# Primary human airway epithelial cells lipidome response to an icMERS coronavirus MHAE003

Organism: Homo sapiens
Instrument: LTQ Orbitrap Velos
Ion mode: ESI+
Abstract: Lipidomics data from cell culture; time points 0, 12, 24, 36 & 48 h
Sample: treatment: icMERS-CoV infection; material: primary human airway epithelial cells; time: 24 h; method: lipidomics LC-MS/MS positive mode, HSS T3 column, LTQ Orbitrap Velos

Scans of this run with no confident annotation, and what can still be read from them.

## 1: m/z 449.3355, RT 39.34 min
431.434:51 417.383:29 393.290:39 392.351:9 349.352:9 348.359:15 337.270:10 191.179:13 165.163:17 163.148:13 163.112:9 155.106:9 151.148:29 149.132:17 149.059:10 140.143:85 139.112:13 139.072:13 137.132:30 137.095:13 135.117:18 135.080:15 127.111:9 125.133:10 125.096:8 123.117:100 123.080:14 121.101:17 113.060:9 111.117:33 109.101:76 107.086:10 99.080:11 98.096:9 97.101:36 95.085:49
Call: Fragments with one fitting formula: 165.163 C12H21+, 163.148 C12H19+, 163.112 C11H15O+, 151.148 C11H19+, 149.132 C11H17+, 140.143 C9H18N+, 137.132 C10H17+, 135.117 C10H15+, 125.133 C9H17+, 123.117 C9H15+, 121.101 C9H13+, 111.117 C8H15+, 109.101 C8H13+, 107.086 C8H11+, 98.096 C6H12N+, 97.101 C7H13+, 95.085 C7H11+. Tentative formulas, best first: C26H45N2O4+ 0.41.

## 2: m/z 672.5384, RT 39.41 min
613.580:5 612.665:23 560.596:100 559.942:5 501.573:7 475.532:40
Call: Likely inorganic or metal-containing ion. A better scan would help confirm this. Confidence 0.78.

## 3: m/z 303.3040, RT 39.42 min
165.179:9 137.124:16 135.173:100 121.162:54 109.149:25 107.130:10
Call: Composition C22H39+; not identified further. A better scan would help confirm this. Some main peaks are unassigned, so the spectrum may be mixed.

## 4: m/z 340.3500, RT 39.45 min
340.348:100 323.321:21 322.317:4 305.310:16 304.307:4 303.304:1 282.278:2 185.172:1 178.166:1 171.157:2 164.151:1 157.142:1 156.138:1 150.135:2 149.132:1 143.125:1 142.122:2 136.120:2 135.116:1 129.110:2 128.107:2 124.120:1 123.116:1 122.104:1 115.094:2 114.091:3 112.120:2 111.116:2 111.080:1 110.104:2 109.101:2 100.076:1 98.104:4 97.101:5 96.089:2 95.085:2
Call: Fragments with one fitting formula: 135.116 C10H15+, 123.116 C9H15+, 111.116 C8H15+, 109.101 C8H13+, 97.101 C7H13+, 95.085 C7H11+.

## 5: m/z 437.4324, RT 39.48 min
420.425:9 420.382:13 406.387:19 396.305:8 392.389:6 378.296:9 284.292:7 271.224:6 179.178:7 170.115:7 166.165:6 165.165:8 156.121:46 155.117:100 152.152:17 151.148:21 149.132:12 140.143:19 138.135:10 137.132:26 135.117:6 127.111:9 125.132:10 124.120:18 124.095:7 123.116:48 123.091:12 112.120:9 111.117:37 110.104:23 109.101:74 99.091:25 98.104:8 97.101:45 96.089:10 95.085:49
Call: C29H57O2+; most likely C29H56O2 as [M+H]+. No structure assigned. A better scan would help confirm this. Confidence 0.80.
Peaks: m/z 95.085 C7H11+; m/z 97.101 C7H13+; m/z 109.101 C8H13+; m/z 111.117 C8H15+; m/z 123.116 C9H15+; m/z 125.132 C9H17+; m/z 127.111 C8H15O+; m/z 135.117 C10H15+; m/z 137.132 C10H17+; m/z 149.132 C11H17+; m/z 151.148 C11H19+; m/z 179.178 C13H23+

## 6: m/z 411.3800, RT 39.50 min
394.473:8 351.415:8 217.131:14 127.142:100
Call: Tentative composition C26H51O3+. A better scan would help confirm this. Some main peaks are unassigned, so the spectrum may be mixed.

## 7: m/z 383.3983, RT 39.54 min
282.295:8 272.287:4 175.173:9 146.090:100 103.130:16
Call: Composition C24H51N2O+; not identified further. A better scan would help confirm this. Some main peaks are unassigned, so the spectrum may be mixed.

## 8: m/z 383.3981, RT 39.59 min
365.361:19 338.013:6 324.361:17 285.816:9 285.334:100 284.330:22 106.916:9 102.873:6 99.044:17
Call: Composition C24H51N2O+; not identified further. A better scan would help confirm this.

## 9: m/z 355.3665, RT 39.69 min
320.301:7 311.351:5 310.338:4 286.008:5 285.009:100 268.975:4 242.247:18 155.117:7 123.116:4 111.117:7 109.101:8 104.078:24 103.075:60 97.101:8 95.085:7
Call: Fragments with one fitting formula: 111.117 C8H15+, 109.101 C8H13+, 97.101 C7H13+, 95.085 C7H11+.

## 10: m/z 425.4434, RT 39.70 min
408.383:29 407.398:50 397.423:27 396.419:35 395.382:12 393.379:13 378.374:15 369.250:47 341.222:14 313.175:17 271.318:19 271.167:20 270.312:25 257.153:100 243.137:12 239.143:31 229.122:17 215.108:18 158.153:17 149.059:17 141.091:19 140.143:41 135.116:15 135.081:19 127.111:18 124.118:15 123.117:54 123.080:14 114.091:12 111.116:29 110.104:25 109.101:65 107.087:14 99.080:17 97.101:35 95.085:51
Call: Fragments with one fitting formula: 140.143 C9H18N+, 135.081 C9H11O+, 123.117 C9H15+, 111.116 C8H15+, 109.101 C8H13+, 97.101 C7H13+, 95.085 C7H11+.

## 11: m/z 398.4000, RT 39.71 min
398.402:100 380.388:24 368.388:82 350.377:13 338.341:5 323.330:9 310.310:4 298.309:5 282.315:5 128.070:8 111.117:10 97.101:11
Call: Tentative formulas, best first: C25H52NO2+ 0.87. If right, neutral C25H51NO2, [M+H]+. Assuming C25H52NO2+: fragment formulas: 380.388 C25H50NO+, 368.388 C24H50NO+, 350.377 C24H48N+, 338.341 C22H44NO+, 323.330 C22H43O+, 310.310 C20H40NO+, 298.309 C19H40NO+, 282.315 C19H40N+, 111.117 C8H15+, 97.101 C7H13+.

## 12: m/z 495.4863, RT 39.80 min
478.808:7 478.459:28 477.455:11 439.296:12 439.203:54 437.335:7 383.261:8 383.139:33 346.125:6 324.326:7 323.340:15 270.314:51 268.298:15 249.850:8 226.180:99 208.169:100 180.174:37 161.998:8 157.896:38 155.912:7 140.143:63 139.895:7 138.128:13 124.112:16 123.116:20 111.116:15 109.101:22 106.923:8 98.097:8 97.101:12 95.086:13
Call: Tentative composition C31H63N2O2+. Confidence 0.59.
Peaks: m/z 95.086 C7H11+; m/z 97.101 C7H13+; m/z 98.097 C6H12N+; m/z 109.101 C8H13+; m/z 111.116 C8H15+; m/z 123.116 C9H15+; m/z 124.112 C8H14N+; m/z 138.128 C9H16N+; m/z 140.143 C9H18N+; m/z 180.174 C12H22N+; m/z 208.169 C13H22NO+; m/z 226.180 C13H24NO2+; m/z 268.298 C18H38N+; m/z 270.314 C18H40N+; m/z 323.340 C21H43N2+; m/z 324.326 C21H42NO+; m/z 478.459 C31H60NO2+ (NH3 lost)

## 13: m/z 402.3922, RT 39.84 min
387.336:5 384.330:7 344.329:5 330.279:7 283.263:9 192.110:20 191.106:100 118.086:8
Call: Tentative composition C24H52NO3+. A better scan would help confirm this.

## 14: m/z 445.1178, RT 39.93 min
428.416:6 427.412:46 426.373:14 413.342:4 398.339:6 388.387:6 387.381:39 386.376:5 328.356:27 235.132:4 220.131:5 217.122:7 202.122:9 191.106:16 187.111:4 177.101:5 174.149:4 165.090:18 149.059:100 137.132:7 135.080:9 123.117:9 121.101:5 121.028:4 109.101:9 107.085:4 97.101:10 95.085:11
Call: Fragments with one fitting formula: 137.132 C10H17+, 123.117 C9H15+, 121.101 C9H13+, 109.101 C8H13+, 97.101 C7H13+, 95.085 C7H11+.

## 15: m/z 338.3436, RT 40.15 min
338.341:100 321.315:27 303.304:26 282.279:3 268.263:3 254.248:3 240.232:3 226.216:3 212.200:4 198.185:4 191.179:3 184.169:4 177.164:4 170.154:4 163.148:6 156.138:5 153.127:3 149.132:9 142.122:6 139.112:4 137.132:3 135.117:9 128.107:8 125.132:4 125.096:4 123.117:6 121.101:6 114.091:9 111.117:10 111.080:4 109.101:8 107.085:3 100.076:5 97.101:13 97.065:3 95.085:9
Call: A weak lead: FA 22:1 amide, C22H43NO, [M+H]+. Confidence 0.50.
Peaks: m/z 95.085 C7H11+; m/z 97.065 C6H9O+; m/z 97.101 C7H13+; m/z 100.076 C5H10NO+; m/z 107.085 C8H11+; m/z 109.101 C8H13+; m/z 111.080 C7H11O+; m/z 111.117 C8H15+; m/z 114.091 C6H12NO+; m/z 121.101 C9H13+; m/z 123.117 C9H15+; m/z 125.096 C8H13O+; m/z 125.132 C9H17+; m/z 128.107 C7H14NO+; m/z 135.117 C10H15+; m/z 137.132 C10H17+; m/z 139.112 C9H15O+; m/z 142.122 C8H16NO+; m/z 149.132 C11H17+; m/z 153.127 C10H17O+; m/z 156.138 C9H18NO+; m/z 163.148 C12H19+; m/z 170.154 C10H20NO+; m/z 177.164 C13H21+; m/z 184.169 C11H22NO+; m/z 198.185 C12H24NO+; m/z 212.200 C13H26NO+; m/z 226.216 C14H28NO+; m/z 240.232 C15H30NO+ (C7H14 lost); m/z 254.248 C16H32NO+ (C6H12 lost); m/z 268.263 C17H34NO+ (C5H10 lost); m/z 282.279 C18H36NO+ (C4H8 lost); m/z 303.304 C22H39+ (H2O + NH3 lost); m/z 321.315 C22H41O+ (NH3 lost); m/z 338.341 precursor

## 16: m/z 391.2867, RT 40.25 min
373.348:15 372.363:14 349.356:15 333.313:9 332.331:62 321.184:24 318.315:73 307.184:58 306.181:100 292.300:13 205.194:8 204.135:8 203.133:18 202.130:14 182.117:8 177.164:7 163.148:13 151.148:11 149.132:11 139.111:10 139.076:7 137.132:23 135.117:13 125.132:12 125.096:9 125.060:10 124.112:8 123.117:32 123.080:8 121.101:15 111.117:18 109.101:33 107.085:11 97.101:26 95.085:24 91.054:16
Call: Fragments with one fitting formula: 163.148 C12H19+, 151.148 C11H19+, 149.132 C11H17+, 137.132 C10H17+, 135.117 C10H15+, 125.132 C9H17+, 125.096 C8H13O+, 124.112 C8H14N+, 123.117 C9H15+, 121.101 C9H13+, 111.117 C8H15+, 109.101 C8H13+, 107.085 C8H11+, 97.101 C7H13+, 95.085 C7H11+, 91.054 C7H7+. Commonly read as 91.054 (benzyl or tropylium), though other structures fit.
